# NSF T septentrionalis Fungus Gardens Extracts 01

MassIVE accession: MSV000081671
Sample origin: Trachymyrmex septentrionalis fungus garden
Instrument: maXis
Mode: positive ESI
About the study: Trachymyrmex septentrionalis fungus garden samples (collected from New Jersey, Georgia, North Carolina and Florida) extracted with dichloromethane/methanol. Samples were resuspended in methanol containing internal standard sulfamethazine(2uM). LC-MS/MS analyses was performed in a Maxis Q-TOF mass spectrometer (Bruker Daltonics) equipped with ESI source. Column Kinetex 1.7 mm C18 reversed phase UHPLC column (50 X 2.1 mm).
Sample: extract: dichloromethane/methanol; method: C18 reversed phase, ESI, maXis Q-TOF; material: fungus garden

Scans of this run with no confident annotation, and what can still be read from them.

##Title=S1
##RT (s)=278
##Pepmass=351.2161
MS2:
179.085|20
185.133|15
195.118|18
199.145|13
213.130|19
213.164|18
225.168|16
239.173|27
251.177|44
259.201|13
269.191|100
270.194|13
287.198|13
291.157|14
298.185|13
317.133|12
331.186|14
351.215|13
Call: Ion formula C20H31O5+; adduct and structure open.

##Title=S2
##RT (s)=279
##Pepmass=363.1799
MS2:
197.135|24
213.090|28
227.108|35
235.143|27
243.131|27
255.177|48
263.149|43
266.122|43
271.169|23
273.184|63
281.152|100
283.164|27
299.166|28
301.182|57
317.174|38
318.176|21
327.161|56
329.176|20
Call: Likely formula C20H26O6 ([M+H]+, ion C20H27O6+).

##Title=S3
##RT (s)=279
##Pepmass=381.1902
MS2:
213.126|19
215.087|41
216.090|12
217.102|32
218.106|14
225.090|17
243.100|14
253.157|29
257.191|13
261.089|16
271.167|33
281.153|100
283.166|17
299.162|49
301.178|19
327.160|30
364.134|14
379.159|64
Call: Likely formula C20H28O7 ([M+H]+, ion C20H29O7+).

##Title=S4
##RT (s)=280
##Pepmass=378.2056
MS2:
181.122|11 C11H17O2+ (loss of C13H11NO)
202.075|22
205.103|11
215.086|100 C17H11+ (loss of C7H17NO3)
216.092|12
217.101|50 C17H13+ (loss of C7H15NO3)
218.101|23
229.121|7
233.095|14 C17H13O+ (loss of C7H15NO2)
241.118|7
243.097|8
253.152|12
261.091|22 C18H13O2+ (loss of C6H15NO)
266.129|16 C18H18O2+•
281.151|24
299.164|14 C19H23O3+ (loss of C5H5N)
318.124|9
327.153|12
Call: Tentative composition C24H28NO3+.

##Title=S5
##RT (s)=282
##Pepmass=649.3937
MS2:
199.109|3
215.143|3
245.113|4
273.180|6
319.190|3
393.162|3
439.316|10 C27H44NaO3+
441.334|3
451.318|17 C28H44NaO3+ (loss of C6H14O7)
452.324|9
461.280|3
469.331|31
470.331|9
471.342|3
487.341|100
488.344|25
489.348|5
547.285|3
Call: Tentative composition C34H58NaO10+. A better scan would help confirm this.

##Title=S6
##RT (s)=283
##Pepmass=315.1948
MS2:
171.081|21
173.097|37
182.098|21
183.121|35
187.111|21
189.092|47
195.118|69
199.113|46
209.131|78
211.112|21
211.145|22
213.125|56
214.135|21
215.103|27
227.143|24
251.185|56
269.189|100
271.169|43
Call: Likely formula C20H26O3 ([M+H]+, ion C20H27O3+).

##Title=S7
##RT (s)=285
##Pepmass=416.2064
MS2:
184.072|2
197.133|3
199.075|4 C13H11O2+
206.155|14
209.129|3
213.093|20
214.099|3
226.090|3
238.138|7
253.160|24
254.163|8
273.152|4
281.149|7
299.164|100 C19H23O3+ (loss of C4H7NO3)
300.167|20
301.172|4
327.158|21 C20H23O4+ (loss of C3H7NO2)
397.136|2
Call: Tentative composition C23H30NO6+.

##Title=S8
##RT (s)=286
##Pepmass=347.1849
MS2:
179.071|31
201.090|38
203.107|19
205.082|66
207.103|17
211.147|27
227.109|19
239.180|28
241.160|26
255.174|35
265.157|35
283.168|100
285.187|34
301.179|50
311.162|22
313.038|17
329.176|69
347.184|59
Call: Ion formula C20H27O5+; adduct and structure open.

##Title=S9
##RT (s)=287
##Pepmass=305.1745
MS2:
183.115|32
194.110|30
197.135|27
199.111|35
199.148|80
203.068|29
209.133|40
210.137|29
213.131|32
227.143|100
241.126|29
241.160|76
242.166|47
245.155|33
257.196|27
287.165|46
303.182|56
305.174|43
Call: Ion formula C18H25O4+; adduct and structure open.

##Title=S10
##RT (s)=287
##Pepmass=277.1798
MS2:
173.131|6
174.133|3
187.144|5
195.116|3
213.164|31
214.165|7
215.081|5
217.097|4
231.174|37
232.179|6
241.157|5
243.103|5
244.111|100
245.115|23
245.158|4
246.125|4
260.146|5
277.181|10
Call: Tentative composition C17H25O3+. Much of the strong signal is not assigned to this ion.

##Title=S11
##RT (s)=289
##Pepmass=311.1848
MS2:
171.116|5
173.136|11
175.078|5
175.115|5
187.148|4 C14H19+ (loss of C3H8O5)
189.129|6
191.145|6
195.120|5
197.132|43 C15H17+ (loss of C2H10O5)
205.165|8
215.144|25 C15H19O+ (loss of C2H8O4)
216.145|10
231.135|7
233.154|100 C15H21O2+ (loss of C2H6O3)
234.155|16
247.168|7 C16H23O2+ (loss of CH2O2 + H2O)
249.146|9
249.183|4
Call: Likely formula C17H26O5 ([M+H]+, ion C17H27O5+).

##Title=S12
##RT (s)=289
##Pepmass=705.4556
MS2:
173.133|5 C13H17+
243.210|6 C18H27+
253.194|27 C19H25+
254.198|7
271.204|100 C19H27O+
272.209|22
281.189|10 C20H25O+
282.194|4
289.216|71 C19H29O2+
290.220|9
291.232|13 C19H31O2+
299.199|78 C20H27O2+
300.205|19
317.209|38
318.214|8
335.221|20 C20H31O4+
336.226|4
353.157|8
Call: Ion formula C40H65O10+; adduct and structure open. A better scan would help confirm this.

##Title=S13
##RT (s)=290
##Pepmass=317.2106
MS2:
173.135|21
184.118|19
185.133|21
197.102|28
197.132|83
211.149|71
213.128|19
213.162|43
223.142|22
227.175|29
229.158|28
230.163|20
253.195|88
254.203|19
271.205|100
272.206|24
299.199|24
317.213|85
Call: Precursor loses H2O to 299.199, CH2O2 to 271.205, CH2O2 + H2O to 253.195. Formula candidates: C20H29O3+ (score 0.92, explains 57%). Under C20H29O3+: peaks explained: 299.199 C20H27O2+, 271.205 C19H27O+, 253.195 C19H25+, 229.158 C16H21O+, 213.128 C15H17O+, 211.149 C16H19+, 197.132 C15H17+, 185.133 C14H17+. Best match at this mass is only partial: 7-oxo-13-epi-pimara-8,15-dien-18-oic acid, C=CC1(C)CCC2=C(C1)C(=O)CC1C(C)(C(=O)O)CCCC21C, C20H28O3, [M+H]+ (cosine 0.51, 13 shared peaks).

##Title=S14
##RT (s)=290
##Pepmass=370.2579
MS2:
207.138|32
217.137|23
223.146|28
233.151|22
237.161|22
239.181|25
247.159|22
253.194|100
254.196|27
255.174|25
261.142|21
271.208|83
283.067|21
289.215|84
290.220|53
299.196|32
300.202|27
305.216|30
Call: Ion formula C20H36NO5+; adduct and structure open. Much of the strong signal is not assigned to this ion.

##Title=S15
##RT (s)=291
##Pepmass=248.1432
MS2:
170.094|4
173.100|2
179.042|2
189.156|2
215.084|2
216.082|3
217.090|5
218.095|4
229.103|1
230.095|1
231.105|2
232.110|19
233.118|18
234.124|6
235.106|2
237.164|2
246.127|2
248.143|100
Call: Tentative composition C18H18N+. A better scan would help confirm this.

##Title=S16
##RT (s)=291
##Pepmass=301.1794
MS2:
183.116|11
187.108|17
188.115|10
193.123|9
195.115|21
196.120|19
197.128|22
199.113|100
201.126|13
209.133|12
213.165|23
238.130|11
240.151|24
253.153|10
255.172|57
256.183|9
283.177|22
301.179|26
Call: Ion formula C19H25O3+; adduct and structure open.

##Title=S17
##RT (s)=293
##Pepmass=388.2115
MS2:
197.130|3
203.109|2
239.179|20 C18H23+ (loss of C4H7NO5)
240.182|2
285.184|100 C19H25O2+ (loss of C3H5NO3)
286.188|18
313.180|3
Call: Tentative composition C22H30NO5+.

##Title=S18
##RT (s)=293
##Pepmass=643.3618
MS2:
185.096|13 C13H13O+
186.098|4
203.106|6 C13H15O2+
211.115|2
267.175|5 C19H23O+
268.175|2
269.185|3
285.148|8 C18H21O3+
285.187|5
290.183|2
313.180|66 C20H25O3+
314.180|14
315.179|2
331.190|100 C20H27O4+
332.194|12
333.197|3
Call: Tentative composition C40H51O7+. Another ion of the same compound would help confirm this.

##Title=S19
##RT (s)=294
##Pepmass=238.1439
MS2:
178.123|100 C11H16NO+ (loss of C2H4O2)
179.127|19
238.143|21 C13H20NO3+ precursor
Call: Likely formula C13H19NO3 ([M+H]+, ion C13H20NO3+). A better scan would help confirm this.

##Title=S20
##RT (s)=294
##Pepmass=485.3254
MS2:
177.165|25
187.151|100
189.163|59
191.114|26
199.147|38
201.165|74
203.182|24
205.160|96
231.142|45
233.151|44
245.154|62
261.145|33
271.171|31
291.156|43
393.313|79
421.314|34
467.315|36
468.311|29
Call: Likely formula C30H44O5 ([M+H]+, ion C30H45O5+).

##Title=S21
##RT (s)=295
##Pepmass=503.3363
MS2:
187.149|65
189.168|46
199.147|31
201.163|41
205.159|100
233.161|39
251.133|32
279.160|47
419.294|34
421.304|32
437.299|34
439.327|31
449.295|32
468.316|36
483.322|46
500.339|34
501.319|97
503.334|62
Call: Ion formula C30H47O6+; adduct and structure open.

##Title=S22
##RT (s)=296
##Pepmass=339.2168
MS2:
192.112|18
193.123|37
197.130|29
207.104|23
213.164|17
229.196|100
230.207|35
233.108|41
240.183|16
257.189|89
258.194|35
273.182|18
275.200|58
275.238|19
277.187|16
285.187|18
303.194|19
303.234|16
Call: Likely formula C19H30O5 ([M+H]+, ion C19H31O5+). Much of the strong signal is not assigned to this ion.

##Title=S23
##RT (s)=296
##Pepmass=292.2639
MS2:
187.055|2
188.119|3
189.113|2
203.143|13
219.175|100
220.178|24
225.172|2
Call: Formula candidates: C19H34NO+ (score 0.20, explains 28%). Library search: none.

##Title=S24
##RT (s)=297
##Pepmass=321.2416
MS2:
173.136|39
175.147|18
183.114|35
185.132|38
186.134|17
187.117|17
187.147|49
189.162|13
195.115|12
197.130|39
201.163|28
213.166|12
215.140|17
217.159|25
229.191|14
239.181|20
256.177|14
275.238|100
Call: Tentative composition C20H33O3+. Much of the strong signal is not assigned to this ion.

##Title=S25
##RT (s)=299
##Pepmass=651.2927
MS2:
187.075|11 C12H11O2+
269.152|4
275.233|2
315.159|26 C19H23O4+
316.162|13
317.163|11
317.211|6 C20H29O3+
335.218|3
337.141|100 C19H22NaO4+
338.144|23
339.146|3
355.153|6 C21H23O5+
451.318|3
469.331|3
649.347|3
Call: Tentative composition C38H44NaO8+. A better scan would help confirm this.
